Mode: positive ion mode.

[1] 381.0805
381.0795 | 100 "precursor"; 203.0540 | 63 "C6H12NaO6+"; 200.0460 | 46; 191.0408 | 27; 155.0264 | 12; 182.0345 | 9; 219.0276 | 9 "C9H8NaO5+"; 146.0249 | 8; 170.0347 | 8; 161.0287 | 8; 198.0561 | 6; 201.0128 | 6; 173.0300 | 5 "C3H9O8+"; 170.9966 | 4.
ID: Ion formula C15H18NaO10+; adduct and structure open. This scan alone may not settle the call. (p = 0.91). Retention 0.2 min.

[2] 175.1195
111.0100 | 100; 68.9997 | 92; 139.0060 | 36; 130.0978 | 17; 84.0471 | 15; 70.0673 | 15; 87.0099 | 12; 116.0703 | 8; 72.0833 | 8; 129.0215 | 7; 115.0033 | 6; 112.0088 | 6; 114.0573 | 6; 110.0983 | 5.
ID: Ion formula C6H15N4O2+; adduct and structure open. This scan alone may not settle the call. Much of the strong signal is not assigned to this ion. Retention 0.3 min.

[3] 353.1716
160.0768 | 100 "C10H10NO+"; 148.0769 | 43 "C9H10NO+"; 322.1292 | 11 "C16H20NO6+ (CH5N lost)"; 161.0801 | 10; 310.1296 | 10 "C15H20NO6+ (C2H5N lost)"; 149.0805 | 4; 191.1199 | 2; 353.1728 | 2 "precursor"; 134.0609 | 1; 323.1328 | 1; 132.0817 | 1; 311.1325 | 1.
ID: Tentatively CNCCc1c[nH]c2ccc(OC3OC(CO)C(O)C(O)C3O)cc12 or a related isomer (C17H24N2O6, [M+H]+). (p = 0.64). Retention 0.4 min.
Possible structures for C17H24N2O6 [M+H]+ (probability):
CNCCc1c[nH]c2ccc(OC3OC(CO)C(O)C(O)C3O)cc12 0.64
CNCCc1c[nH]c2cc(OC3OC(CO)C(O)C(O)C3O)ccc12 (in silico) 0.03
other 0.33

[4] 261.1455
86.0983 | 100 "C5H12N+"; 130.0493 | 34 "C5H8NO3+"; 102.0567 | 23 "C4H8NO2+"; 148.0627 | 22 "C5H10NO4+"; 84.0460 | 21 "C4H6NO+"; 144.1043 | 14 "C7H14NO2+"; 84.0824 | 13 "C5H10N+"; 130.0894 | 10; 129.1029 | 9 "C6H13N2O+"; 110.0736 | 7; 87.1016 | 7; 157.1078 | 6; 120.0824 | 6 "C8H10N+"; 100.0222 | 6.
ID: Likely Leu-Glu, CC(C)CC(N)C(=O)NC(CCC(=O)O)C(=O)O or a close isomer (C11H20N2O5, [M+H]+). Class: Carboxylic acids and derivatives. (p = 0.71). Retention 0.4 min.
Possible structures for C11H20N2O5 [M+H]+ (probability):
Isoleucylglutamate, CCC(C)C(N)C(=O)NC(CCC(=O)O)C(=O)O 0.16
Leu-Glu, CC(C)CC(N)C(=O)NC(CCC(=O)O)C(=O)O 0.08
other 0.76

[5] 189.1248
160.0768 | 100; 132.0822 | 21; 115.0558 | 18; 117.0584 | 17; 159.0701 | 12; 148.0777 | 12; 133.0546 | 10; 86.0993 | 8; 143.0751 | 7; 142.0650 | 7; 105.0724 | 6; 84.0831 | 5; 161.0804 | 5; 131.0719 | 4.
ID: Ion C8H17N2O3+, likely [M+H]+ of C8H16N2O3; structure open. Much of the strong signal is not assigned to this ion. Retention 0.4 min.

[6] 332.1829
86.0984 | 100 "C5H12N+"; 120.0821 | 87 "C8H10N+"; 259.1293 | 70 "C11H19N2O5+ (C3H7NO lost)"; 157.1343 | 57 "C8H17N2O+"; 166.0886 | 45 "C9H12NO2+"; 144.0671 | 31 "C6H10NO3+"; 148.0618 | 30 "C5H10NO4+"; 187.1459 | 21 "C9H19N2O2+"; 162.0758 | 18 "C6H12NO4+"; 141.1031 | 18 "C7H13N2O+"; 197.1298 | 18 "C10H17N2O2+"; 84.0481 | 16; 196.1473 | 15; 70.0683 | 14.
ID: Best ion formula, uncertain: C14H26N3O6+. (p = 0.54). Retention 0.5 min.

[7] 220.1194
120.0823 | 100 "C8H10N+"; 124.0765 | 29 "C7H10NO+ (C2H8O4 lost)"; 103.0558 | 23 "C8H7+"; 175.0955 | 17; 160.0724 | 13; 98.0244 | 9 "C4H4NO2+"; 159.0671 | 7 "C7H11O4+ (C2H7NO lost)"; 142.0860 | 6 "C7H12NO2+ (C2H6O3 lost)"; 202.1073 | 6 "C9H16NO4+ (H2O lost)"; 110.0730 | 6; 84.0821 | 6 "C5H10N+"; 90.0566 | 6 "C3H8NO2+"; 88.0235 | 5; 184.0954 | 5.
ID: [M+H]+ of C9H17NO5, probably pantothenic acid, CC(C)(CO)C(O)C(=O)NCCC(=O)O. (p = 0.86). Retention 0.6 min.
Possible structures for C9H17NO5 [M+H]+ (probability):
pantothenic acid, CC(C)(CO)C(O)C(=O)NCCC(=O)O 0.86
other 0.14

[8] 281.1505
136.0767 | 100 "C8H10NO+"; 119.0509 | 19 "C8H7O+"; 72.0825 | 18 "C4H10N+"; 165.0552 | 14 "C9H9O3+"; 182.0826 | 13 "C9H12NO3+ (C5H9NO lost)"; 145.0514 | 10 "C6H9O4+"; 85.0298 | 10 "C4H5O2+"; 129.1023 | 8 "C6H13N2O+"; 110.0704 | 7; 116.0715 | 6 "C5H10NO2+"; 123.0484 | 6; 137.0790 | 6; 197.1040 | 6; 123.0788 | 5 "C3H11N2O3+".
ID: Ion C14H21N2O4+, likely [M+H]+ of C14H20N2O4; structure open. Class: Carboxylic acids and derivatives. (p = 0.95). Retention 0.6 min.
Possible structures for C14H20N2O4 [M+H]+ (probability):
Val-Tyr, CC(C)C(N)C(=O)NC(Cc1ccc(O)cc1)C(=O)O 0.30
CCCC(N)C(=O)NC(Cc1ccc(O)cc1)C(=O)O 0.04
other 0.66

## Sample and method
Source given for the study: food metagenome
Instrument: maXis
Sample: method: dilution 1x; material: flesh of satsuma mandarin, conventionally grown, whole foods la jolla
Data set: GFOP - subsets - Qemistree
Tags: food, global foodomics
